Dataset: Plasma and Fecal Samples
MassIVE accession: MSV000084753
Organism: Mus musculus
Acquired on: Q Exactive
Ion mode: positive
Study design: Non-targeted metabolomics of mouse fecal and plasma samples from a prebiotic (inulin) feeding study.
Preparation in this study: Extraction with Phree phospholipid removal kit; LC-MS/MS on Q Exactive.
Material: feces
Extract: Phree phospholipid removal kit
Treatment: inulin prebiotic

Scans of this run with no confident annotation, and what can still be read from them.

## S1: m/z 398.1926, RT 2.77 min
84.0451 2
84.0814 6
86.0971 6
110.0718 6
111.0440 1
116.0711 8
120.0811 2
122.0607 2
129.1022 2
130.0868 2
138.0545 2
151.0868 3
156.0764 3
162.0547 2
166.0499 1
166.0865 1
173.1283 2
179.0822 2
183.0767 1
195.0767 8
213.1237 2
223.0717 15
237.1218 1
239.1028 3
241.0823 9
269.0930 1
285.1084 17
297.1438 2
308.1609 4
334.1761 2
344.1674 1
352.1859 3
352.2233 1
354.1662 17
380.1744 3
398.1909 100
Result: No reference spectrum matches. Candidate ion formulas, none certain: C18H28N3O7+ (score 0.85, explains 89%). The first would be C18H27N3O7 as [M+H]+. Under C18H28N3O7+: fragments: 354.1662 C16H24N3O6+, 334.1761 C17H24N3O4+, 308.1609 C15H22N3O4+, 285.1084 C12H17N2O6+, 269.0930 C15H13N2O3+, 241.0823 C10H13N2O5+, 239.1028 C11H15N2O4+, 223.0717 C10H11N2O4+, 213.1237 C10H17N2O3+, 195.0767 C9H11N2O3+, 183.0767 C8H11N2O3+, 179.0822 C9H11N2O2+, 173.1283 C8H17N2O2+, 166.0865 C9H12NO2+, 166.0499 C8H8NO3+, 162.0547 C9H8NO2+, 156.0764 C6H10N3O2+, 151.0868 C8H11N2O+, 138.0545 C7H8NO2+, 130.0868 C6H12NO2+, 129.1022 C6H13N2O+, 122.0607 C7H8NO+, 120.0811 C8H10N+, 116.0711 C5H10NO2+, 111.0440 C6H7O2+, 110.0718 C5H8N3+, 86.0971 C5H12N+, 84.0814 C5H10N+, 84.0451 C4H6NO+. Neutral losses: CH2O2 + H2O to 334.1761.

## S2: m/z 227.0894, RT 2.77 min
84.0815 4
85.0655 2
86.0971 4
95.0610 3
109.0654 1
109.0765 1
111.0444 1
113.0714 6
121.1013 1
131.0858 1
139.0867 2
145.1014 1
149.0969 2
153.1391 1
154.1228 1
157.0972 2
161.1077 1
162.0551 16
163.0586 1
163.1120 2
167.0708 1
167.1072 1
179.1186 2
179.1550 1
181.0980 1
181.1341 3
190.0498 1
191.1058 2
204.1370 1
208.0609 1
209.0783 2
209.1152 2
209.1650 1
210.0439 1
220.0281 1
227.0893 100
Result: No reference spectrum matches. No confident formula. Neutral losses: H2O to 209.0783. Small ions: 109.0765 C6H9N2+, 95.0610 C5H7N2+, 85.0655 C5H9O+, 84.0815 C5H10N+. Commonly read as 84.0815 (lysine or pipecolate immonium), though other structures fit.

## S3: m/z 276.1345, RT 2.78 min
99.0559 8 C4H7N2O+ (loss of C10H11NO2)
116.0346 3
130.0653 4 C9H8N+ (loss of C5H10N2O3)
132.0810 5 C9H10N+ (loss of C5H8N2O3)
144.0808 2
146.0602 13 C9H8NO+ (loss of C5H10N2O2)
159.0918 4 C10H11N2+ (loss of C4H7NO3)
187.0870 4
188.0708 100 C11H10NO2+ (loss of C3H8N2O)
205.0975 53 C11H13N2O2+ (loss of C3H5NO)
230.1284 5 C13H16N3O+ (loss of CH2O2)
258.1259 2
258.1698 3
276.1351 12 precursor
Result: [M+H]+ of C14H17N3O3; probably Alanyl-tryptophan, CC(N)C(=O)NC(Cc1c[nH]c2ccccc12)C(=O)O or a near isomer. Class: Carboxylic acids and derivatives.
Chance of each structure for C14H17N3O3 [M+H]+: Alanyl-tryptophan, CC(N)C(=O)NC(Cc1c[nH]c2ccccc12)C(=O)O, p=74%; something else, p=26%

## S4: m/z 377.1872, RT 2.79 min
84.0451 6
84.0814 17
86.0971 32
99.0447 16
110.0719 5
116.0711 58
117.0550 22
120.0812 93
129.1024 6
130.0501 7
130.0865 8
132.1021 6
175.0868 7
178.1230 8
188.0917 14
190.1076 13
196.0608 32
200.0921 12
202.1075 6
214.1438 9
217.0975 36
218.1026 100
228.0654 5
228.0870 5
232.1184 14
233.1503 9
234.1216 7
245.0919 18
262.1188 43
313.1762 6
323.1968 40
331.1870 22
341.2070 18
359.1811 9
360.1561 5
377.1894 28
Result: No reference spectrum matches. No confident formula. Small ions: 132.1021 C6H14NO2+, 130.0865 C6H12NO2+, 130.0501 C5H8NO3+, 129.1024 C6H13N2O+, 120.0812 C8H10N+, 117.0550 C5H9O3+, 116.0711 C5H10NO2+, 99.0447 C5H7O2+, 86.0971 C5H12N+, 84.0814 C5H10N+, 84.0451 C4H6NO+. Commonly read as 120.0812 (phenylalanine immonium), 86.0971 (leucine or isoleucine immonium), 84.0814 (lysine or pipecolate immonium), though other structures fit.

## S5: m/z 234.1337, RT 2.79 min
85.0654 4
87.0447 4
88.0400 7 C3H6NO2+ (loss of C7H14O3)
95.0497 2
95.0861 3
103.0759 3
104.0711 100 C4H10NO2+ (loss of C6H10O3)
114.0554 3
116.0346 4
124.0760 5 C7H10NO+ (loss of C3H10O4)
130.0502 6 C5H8NO3+ (loss of C5H12O2)
132.0657 5 C5H10NO3+ (loss of C5H10O2)
142.0865 3
156.1385 21 C9H18NO+ (loss of CH2O4)
174.1139 2
174.1491 27
184.0971 9 C9H14NO3+ (loss of CH6O2)
198.1127 5 C10H16NO3+ (loss of 2 H2O)
198.1492 3
199.0968 2
202.1075 11 C9H16NO4+ (loss of CH4O)
216.1237 14 C10H18NO4+ (loss of H2O)
216.1594 17
234.1324 14 precursor
Result: Tentatively Methyl pantothenate, COC(=O)CCNC(=O)C(O)C(C)(C)CO (C10H19NO5, [M+H]+). Class: Carboxylic acids and derivatives.
Chance of each structure for C10H19NO5 [M+H]+: Methyl pantothenate, COC(=O)CCNC(=O)C(O)C(C)(C)CO, p=59%; something else, p=41%

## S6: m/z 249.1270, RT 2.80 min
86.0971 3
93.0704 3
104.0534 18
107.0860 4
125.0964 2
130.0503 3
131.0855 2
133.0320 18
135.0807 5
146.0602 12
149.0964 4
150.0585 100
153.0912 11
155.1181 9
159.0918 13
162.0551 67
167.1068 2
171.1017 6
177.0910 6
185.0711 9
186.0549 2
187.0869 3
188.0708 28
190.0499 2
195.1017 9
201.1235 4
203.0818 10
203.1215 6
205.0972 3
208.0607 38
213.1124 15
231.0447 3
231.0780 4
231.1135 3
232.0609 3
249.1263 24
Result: Ion C10H21N2O3S+, likely [M+H]+ of C10H20N2O3S; structure open.

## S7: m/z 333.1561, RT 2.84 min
83.0611 37 C4H7N2+
84.0451 18 C4H6NO+
84.0815 18 C5H10N+
86.0971 9 C5H12N+
101.0715 7 C4H9N2O+
105.0704 5 C8H9+
116.0711 6 C5H10NO2+
129.0662 4
129.1024 4 C6H13N2O+
130.0654 41 C9H8N+
130.0863 8 C6H12NO2+
132.0811 17 C9H10N+
146.0602 6 C9H8NO+ (loss of C7H13N3O3)
153.0661 5 C7H9N2O2+ (loss of C9H12N2O2)
159.0917 10 C10H11N2+ (loss of C6H10N2O4)
162.0551 8 C9H8NO2+ (loss of C7H13N3O2)
170.0604 5 C11H8NO+ (loss of C5H13N3O3)
173.1285 6 C8H17N2O2+ (loss of C8H4N2O2)
174.0771 4
174.1127 8 C8H16NO3+ (loss of C8H5N3O)
174.1320 6
187.0868 8 C11H11N2O+ (loss of C5H10N2O3)
188.0708 59 C11H10NO2+ (loss of C5H11N3O2)
205.0975 21 C11H13N2O2+ (loss of C5H8N2O2)
225.1029 6 C14H13N2O+ (loss of C2H8N2O3)
252.1135 5 C15H14N3O+ (loss of CH7NO3)
264.0181 10
269.1400 11 C15H17N4O+ (loss of CH2O2 + H2O)
270.1240 32 C15H16N3O2+ (loss of CH5NO2)
275.1103 14
280.1091 5 C16H14N3O2+ (loss of 2 H2O + NH3)
282.0291 10
298.1186 7 C16H16N3O3+ (loss of H2O + NH3)
301.1405 4
315.1453 100 C16H19N4O3+ (loss of H2O)
316.1296 35 C16H18N3O4+ (loss of NH3)
Result: [M+H]+ of C16H20N4O4; a weak lead is Glutaminyl-tryptophan, NC(=O)CCC(N)C(=O)NC(Cc1c[nH]c2ccccc12)C(=O)O or something close to it. Class: Carboxylic acids and derivatives.
Chance of each structure for C16H20N4O4 [M+H]+: Glutaminyl-tryptophan, NC(=O)CCC(N)C(=O)NC(Cc1c[nH]c2ccccc12)C(=O)O, p=64%; NC(=O)C(N)CCC(=O)NC(Cc1c[nH]c2ccccc12)C(=O)O, p=4%; something else, p=32%

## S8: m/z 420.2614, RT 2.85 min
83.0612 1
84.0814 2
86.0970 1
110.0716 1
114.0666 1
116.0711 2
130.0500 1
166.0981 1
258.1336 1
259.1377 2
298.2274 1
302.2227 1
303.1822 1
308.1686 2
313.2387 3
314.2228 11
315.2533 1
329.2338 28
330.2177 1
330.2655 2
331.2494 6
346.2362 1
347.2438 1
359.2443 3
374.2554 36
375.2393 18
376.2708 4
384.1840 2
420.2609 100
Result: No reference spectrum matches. No confident formula. Neutral losses: CH3NO to 375.2393, CH2O2 to 374.2554.

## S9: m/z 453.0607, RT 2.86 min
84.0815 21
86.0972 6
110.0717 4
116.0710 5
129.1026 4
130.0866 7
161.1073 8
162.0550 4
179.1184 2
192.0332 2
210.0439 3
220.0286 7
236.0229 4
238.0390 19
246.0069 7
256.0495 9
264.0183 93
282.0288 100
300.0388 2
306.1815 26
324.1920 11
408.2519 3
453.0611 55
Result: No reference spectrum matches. Candidate ion formulas, none certain: C18H17N2O10S+ (score 0.74, explains 82%). The first would be C18H16N2O10S as [M+H]+. Under C18H17N2O10S+: main product ions: 282.0288 C8H12NO8S+, 264.0183 C8H10NO7S+, 246.0069 C8H8NO6S+, 220.0286 C7H10NO5S+, 161.1073 C10H13N2+, 116.0710 C5H10NO2+, 84.0815 C5H10N+.

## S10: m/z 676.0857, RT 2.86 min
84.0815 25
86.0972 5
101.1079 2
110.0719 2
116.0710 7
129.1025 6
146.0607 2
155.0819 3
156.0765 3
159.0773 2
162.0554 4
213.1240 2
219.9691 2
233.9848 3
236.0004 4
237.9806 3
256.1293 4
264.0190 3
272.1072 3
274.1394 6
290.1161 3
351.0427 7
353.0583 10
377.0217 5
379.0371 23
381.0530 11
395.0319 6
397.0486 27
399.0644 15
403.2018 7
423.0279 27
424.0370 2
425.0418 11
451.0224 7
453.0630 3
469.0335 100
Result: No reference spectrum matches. No confident formula. Small ions: 129.1025 C6H13N2O+, 116.0710 C5H10NO2+, 84.0815 C5H10N+. Commonly read as 84.0815 (lysine or pipecolate immonium), though other structures fit.

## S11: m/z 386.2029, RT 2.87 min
84.0815 1
86.0971 2 C5H12N+
110.0717 2 C5H8N3+
112.0509 1
114.0666 38 C4H8N3O+
115.0868 1
116.0710 32 C5H10NO2+
140.1435 1
144.1021 2 C7H14NO2+
155.1180 1
156.0772 1
157.0724 1
158.0924 2 C6H12N3O2+
164.0822 1
166.0977 34 C8H12N3O+
168.1134 2 C8H14N3O+
184.1084 5 C8H14N3O2+
194.0929 1
210.0877 2 C9H12N3O3+ (loss of C7H16N2O3)
211.1193 5 C9H15N4O2+ (loss of C7H13NO4)
212.1032 9 C9H14N3O3+ (loss of C7H14N2O3)
225.1348 15
227.1144 3 C9H15N4O3+ (loss of C7H13NO3)
229.1297 27 C9H17N4O3+ (loss of C7H11NO3)
271.1402 20 C11H19N4O4+ (loss of C5H9NO2)
273.1192 3 C10H17N4O5+ (loss of C6H11NO)
277.1666 2 C14H21N4O2+ (loss of C2H7NO4)
295.1770 1
304.1644 1
323.1715 18 C15H23N4O4+ (loss of CH5NO2)
340.1953 7
341.1816 4 C15H25N4O5+ (loss of CH3NO)
368.1948 4 C16H26N5O5+ (loss of H2O)
369.1764 4 C16H25N4O6+ (loss of NH3)
386.2027 100 precursor
Result: Ion C16H28N5O6+, likely [M+H]+ of C16H27N5O6; structure open. Class: Carboxylic acids and derivatives.

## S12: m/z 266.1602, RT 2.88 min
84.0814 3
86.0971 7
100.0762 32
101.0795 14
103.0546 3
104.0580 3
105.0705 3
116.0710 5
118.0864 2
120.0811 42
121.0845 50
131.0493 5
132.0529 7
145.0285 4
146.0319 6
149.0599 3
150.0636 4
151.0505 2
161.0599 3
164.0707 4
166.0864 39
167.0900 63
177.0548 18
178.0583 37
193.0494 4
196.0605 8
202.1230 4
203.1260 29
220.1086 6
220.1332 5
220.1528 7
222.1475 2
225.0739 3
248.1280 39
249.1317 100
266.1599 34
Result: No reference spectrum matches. No confident formula. Small ions: 116.0710 C5H10NO2+, 100.0762 C5H10NO+, 86.0971 C5H12N+.

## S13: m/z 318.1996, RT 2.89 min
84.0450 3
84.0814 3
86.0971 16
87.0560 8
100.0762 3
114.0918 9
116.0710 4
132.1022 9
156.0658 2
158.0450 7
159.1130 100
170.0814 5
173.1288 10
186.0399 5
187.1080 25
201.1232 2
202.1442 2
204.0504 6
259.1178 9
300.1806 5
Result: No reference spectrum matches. No confident formula. Small ions: 132.1022 C6H14NO2+, 114.0918 C6H12NO+, 87.0560 C3H7N2O+, 86.0971 C5H12N+. Commonly read as 86.0971 (leucine or isoleucine immonium), though other structures fit.

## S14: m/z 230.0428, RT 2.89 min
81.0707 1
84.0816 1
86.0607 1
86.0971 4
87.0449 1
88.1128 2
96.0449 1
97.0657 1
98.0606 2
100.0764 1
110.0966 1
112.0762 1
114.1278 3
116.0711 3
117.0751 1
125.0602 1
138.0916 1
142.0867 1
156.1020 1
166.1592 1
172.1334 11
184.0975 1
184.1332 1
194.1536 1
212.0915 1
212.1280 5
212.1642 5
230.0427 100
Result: Composition C10H9NNaO4+; not identified further. This ion alone may not settle the call.

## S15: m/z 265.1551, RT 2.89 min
89.1079 2
100.0762 38 C5H10NO+ (loss of C9H11NO2)
103.0547 5 C8H7+ (loss of C6H14N2O3)
116.0709 2
120.0811 83 C8H10N+ (loss of C6H11NO3)
131.0494 10 C9H7O+ (loss of C5H14N2O2)
145.0285 10 C9H5O2+ (loss of C5H16N2O)
149.0598 5 C9H9O2+ (loss of C5H12N2O)
166.0864 100 C9H12NO2+ (loss of C5H9NO)
177.0547 56 C10H9O3+ (loss of C4H12N2)
202.1227 27 C13H16NO+ (loss of CH5NO2)
219.1492 7 C13H19N2O+ (loss of CH2O2)
247.1444 2
248.1283 83 C14H18NO3+ (loss of NH3)
265.1548 56 precursor
Result: Tentatively 2-(5-aminopentanoylamino)-3-phenylpropanoic acid, NCCCCC(=O)NC(Cc1ccccc1)C(=O)O (C14H20N2O3, [M+H]+).
Chance of each structure for C14H20N2O3 [M+H]+: 2-(5-aminopentanoylamino)-3-phenylpropanoic acid, NCCCCC(=O)NC(Cc1ccccc1)C(=O)O, p=58%; something else, p=42%

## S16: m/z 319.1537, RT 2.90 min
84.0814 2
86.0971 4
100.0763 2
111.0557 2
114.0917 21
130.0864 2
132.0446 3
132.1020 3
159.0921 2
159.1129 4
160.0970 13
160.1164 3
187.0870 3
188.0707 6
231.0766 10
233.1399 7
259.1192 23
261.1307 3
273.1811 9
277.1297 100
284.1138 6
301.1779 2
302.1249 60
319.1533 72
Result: Best ion formula, uncertain: C18H23O5+. The call may need more than this one scan. Some main peaks are unassigned, so the spectrum may be mixed.
